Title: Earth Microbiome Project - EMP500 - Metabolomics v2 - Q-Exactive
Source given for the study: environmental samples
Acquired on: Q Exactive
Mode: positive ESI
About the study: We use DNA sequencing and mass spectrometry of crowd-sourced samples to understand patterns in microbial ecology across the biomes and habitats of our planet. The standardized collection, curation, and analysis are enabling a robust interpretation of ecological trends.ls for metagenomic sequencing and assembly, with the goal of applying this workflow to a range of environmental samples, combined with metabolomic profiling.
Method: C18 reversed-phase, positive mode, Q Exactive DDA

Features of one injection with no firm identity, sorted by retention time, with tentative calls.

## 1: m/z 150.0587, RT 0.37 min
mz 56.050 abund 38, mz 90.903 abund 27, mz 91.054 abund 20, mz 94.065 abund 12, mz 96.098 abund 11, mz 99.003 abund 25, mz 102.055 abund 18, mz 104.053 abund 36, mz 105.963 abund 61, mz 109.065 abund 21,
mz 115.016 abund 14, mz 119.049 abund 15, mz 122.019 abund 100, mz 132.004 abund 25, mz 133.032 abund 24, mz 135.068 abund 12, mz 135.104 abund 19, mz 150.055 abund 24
The ion is C5H12NO2S+. This scan alone may not settle the call.

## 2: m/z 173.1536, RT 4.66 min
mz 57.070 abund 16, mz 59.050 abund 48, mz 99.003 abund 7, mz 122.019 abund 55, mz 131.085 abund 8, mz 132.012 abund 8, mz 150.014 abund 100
The ion is C10H21O2+. Some main peaks are unassigned, so the spectrum may be mixed.

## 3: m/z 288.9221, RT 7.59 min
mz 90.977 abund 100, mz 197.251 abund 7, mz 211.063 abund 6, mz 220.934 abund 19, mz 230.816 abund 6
Likely inorganic or metal-containing ion. Estimated probability 0.65.

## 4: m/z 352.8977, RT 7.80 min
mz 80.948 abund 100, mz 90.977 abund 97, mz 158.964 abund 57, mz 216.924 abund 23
Likely inorganic or metal-containing ion. Estimated probability 0.80.
